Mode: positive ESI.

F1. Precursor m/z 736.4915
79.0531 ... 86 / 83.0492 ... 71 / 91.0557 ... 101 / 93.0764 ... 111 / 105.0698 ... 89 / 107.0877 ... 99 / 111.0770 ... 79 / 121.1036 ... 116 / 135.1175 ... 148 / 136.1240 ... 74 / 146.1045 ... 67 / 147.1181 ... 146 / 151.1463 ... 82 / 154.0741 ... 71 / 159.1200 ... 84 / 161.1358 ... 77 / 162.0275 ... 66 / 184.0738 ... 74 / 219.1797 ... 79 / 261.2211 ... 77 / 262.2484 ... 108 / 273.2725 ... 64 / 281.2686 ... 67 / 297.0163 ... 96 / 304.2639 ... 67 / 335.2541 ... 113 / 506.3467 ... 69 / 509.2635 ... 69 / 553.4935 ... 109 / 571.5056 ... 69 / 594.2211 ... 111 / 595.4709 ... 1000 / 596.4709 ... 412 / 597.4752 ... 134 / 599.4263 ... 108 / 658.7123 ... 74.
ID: The ion is C41H71NO8P+. It comes off at 728 s.

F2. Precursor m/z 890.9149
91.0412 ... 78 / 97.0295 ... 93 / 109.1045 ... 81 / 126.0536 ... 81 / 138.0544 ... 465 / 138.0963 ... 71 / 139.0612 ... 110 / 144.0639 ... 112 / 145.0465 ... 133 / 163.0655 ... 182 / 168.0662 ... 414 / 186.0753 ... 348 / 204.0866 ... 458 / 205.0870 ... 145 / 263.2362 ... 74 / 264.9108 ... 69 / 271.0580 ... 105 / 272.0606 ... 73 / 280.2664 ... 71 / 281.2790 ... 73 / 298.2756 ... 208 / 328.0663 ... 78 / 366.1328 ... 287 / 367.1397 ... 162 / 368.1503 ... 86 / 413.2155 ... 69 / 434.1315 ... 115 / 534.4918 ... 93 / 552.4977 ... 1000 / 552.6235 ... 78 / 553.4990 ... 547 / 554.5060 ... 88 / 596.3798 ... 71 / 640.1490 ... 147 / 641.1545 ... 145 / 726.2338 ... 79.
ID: Fragments with one fitting formula: 168.0662 C8H10NO3+, 97.0295 C5H5O2+. No formula scored well. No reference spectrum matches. It comes off at 642 s.

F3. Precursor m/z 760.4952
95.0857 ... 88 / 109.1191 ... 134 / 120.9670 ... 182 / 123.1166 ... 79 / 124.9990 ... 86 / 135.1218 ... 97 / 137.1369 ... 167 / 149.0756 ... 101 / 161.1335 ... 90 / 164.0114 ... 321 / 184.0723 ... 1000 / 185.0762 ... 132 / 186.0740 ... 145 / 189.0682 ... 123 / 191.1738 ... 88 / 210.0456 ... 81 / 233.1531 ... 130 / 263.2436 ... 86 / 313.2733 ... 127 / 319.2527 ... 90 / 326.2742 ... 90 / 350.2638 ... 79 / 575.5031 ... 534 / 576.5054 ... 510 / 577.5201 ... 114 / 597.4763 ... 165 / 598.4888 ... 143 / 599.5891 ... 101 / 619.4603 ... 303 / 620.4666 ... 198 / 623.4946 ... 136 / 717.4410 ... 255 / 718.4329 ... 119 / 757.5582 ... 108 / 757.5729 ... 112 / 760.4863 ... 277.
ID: Tentative composition C43H71NO8P+. A better scan would help confirm this. It comes off at 761 s.
Peak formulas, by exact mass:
m/z 95.0857 C7H11+
m/z 123.1166 C9H15+
m/z 124.9990 C2H6O4P+
m/z 161.1335 C12H17+
m/z 164.0114 C4H7NO4P+
m/z 184.0723 C5H15NO4P+
m/z 189.0682 C8H14O3P+
m/z 233.1531 C15H21O2+
m/z 313.2733 C19H37O3+
m/z 575.5031 C37H67O4+
m/z 717.4410 C40H64NO8P+•
m/z 760.4863 C43H71NO8P+ precursor

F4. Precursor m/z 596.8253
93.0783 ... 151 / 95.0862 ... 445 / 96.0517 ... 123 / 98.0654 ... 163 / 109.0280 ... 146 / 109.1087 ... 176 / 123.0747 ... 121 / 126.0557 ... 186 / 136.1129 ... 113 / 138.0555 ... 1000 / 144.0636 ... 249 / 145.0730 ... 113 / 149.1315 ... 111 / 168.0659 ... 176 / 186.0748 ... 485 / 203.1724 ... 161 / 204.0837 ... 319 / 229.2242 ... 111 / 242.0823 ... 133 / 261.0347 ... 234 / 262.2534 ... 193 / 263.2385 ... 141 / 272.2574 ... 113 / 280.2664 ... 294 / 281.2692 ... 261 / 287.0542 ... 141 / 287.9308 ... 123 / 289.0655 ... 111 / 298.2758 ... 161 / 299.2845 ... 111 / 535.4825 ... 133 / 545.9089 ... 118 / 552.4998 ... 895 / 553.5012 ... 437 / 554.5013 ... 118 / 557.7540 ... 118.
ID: Fragments with one fitting formula: 136.1129 C9H14N+, 126.0557 C6H8NO2+, 95.0862 C7H11+. No formula scored well. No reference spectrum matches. It comes off at 698 s.

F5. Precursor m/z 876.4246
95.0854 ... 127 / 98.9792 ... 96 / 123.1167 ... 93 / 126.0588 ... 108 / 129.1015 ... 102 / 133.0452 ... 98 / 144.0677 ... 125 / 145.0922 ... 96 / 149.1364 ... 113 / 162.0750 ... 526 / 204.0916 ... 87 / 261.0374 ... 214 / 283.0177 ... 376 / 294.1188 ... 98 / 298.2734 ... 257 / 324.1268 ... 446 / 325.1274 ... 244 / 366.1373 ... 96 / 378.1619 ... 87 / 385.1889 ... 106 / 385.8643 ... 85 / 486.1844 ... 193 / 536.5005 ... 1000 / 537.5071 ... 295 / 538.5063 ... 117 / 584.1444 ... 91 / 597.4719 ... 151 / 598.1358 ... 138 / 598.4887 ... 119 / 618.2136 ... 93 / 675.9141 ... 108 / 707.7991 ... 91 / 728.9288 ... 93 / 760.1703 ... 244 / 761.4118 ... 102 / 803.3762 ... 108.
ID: Fragments with one fitting formula: 123.1167 C9H15+, 95.0854 C7H11+. No formula scored well. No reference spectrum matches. It comes off at 587 s.

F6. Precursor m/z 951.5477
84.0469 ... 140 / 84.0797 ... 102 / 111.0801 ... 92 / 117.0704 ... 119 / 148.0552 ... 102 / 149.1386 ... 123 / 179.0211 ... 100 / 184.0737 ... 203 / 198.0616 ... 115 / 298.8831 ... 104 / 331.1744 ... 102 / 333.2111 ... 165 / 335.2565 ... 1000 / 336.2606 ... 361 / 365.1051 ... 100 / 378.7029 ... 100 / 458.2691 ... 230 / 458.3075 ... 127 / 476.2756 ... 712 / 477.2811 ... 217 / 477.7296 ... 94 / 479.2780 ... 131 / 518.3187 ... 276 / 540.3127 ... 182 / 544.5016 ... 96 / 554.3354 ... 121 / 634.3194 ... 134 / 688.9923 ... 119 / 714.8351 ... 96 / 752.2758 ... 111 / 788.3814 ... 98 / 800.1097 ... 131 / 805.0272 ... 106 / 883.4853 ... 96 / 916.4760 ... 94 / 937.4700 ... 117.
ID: A weak lead: LPE 18:3, C23H42NO7P, [2M+H]+. This ion alone may not settle the call. It comes off at 488 s.
Peak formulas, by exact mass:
m/z 84.0797 C5H10N+
m/z 111.0801 C7H11O+
m/z 117.0704 C9H9+
m/z 179.0211 C4H8N2O4P+
m/z 184.0737 C5H15NO4P+
m/z 198.0616 C5H12NO7+
m/z 298.8831 CHO14P2+
m/z 476.2756 C23H43NO7P+
m/z 883.4853 C41H77N2O14P2+ loss of C5H8

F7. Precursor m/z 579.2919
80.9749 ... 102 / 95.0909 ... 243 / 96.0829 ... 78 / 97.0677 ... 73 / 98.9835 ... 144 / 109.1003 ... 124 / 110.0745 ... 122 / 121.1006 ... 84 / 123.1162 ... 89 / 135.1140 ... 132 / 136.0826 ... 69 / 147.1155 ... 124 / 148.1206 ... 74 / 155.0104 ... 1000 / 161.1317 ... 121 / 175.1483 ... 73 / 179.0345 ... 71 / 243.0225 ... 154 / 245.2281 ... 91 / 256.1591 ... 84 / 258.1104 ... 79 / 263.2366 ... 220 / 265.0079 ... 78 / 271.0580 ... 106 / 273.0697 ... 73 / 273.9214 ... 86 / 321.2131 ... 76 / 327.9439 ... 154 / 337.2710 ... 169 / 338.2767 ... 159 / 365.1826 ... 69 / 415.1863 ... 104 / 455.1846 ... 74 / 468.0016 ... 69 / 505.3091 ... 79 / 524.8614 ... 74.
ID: Tentative composition C27H48O11P+. This ion alone may not settle the call. It comes off at 506 s.
Peak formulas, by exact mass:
m/z 98.9835 H4O4P+
m/z 109.1003 C8H13+
m/z 121.1006 C9H13+
m/z 123.1162 C9H15+
m/z 155.0104 C3H8O5P+
m/z 161.1317 C12H17+
m/z 175.1483 C13H19+
m/z 179.0345 C9H7O4+
m/z 245.2281 C18H29+
m/z 263.2366 C18H31O+
m/z 271.0580 C8H16O8P+
m/z 415.1863 C20H32O7P+

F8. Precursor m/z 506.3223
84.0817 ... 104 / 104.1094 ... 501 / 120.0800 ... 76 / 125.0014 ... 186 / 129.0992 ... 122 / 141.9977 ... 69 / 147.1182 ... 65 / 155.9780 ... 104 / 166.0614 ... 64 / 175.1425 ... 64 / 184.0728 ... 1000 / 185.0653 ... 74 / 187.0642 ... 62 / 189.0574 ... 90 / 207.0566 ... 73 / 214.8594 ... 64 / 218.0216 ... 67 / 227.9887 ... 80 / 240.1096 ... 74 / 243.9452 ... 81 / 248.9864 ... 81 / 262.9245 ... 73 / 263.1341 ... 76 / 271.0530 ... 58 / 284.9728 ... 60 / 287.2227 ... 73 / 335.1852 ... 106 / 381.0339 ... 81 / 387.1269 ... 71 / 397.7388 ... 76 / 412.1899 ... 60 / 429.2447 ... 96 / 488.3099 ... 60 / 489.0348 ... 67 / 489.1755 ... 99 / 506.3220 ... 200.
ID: A weak lead: LPC 17:2, C25H48NO7P, [M+H]+. It comes off at 492 s.
Peak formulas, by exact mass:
m/z 84.0817 C5H10N+
m/z 184.0728 C5H15NO4P+
m/z 218.0216 C7H9NO5P+
m/z 287.2227 C16H31O4+
m/z 506.3220 C25H49NO7P+ precursor

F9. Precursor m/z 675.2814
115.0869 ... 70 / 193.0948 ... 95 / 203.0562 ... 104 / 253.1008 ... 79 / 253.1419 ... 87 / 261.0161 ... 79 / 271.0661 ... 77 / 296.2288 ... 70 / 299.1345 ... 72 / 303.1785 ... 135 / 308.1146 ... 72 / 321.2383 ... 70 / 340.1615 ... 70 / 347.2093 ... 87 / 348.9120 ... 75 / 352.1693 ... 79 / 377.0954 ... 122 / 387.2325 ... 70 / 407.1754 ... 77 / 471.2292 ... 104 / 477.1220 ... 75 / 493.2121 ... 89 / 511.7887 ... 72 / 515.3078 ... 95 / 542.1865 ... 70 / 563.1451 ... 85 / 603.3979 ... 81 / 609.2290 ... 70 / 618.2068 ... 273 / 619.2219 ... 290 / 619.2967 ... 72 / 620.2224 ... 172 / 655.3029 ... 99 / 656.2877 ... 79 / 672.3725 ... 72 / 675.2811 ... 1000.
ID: Neutral losses: C4H8 to 619.2219. Fragments with one fitting formula: 115.0869 C5H11N2O+. No formula scored well. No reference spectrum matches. It comes off at 590 s.

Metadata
Organism or sample type: Solanum tuberosum
Instrument: maXis Impact
Treatment: Baked
Material: potato tuber
Flesh color: Red
Strain: Mountain Rose
Method: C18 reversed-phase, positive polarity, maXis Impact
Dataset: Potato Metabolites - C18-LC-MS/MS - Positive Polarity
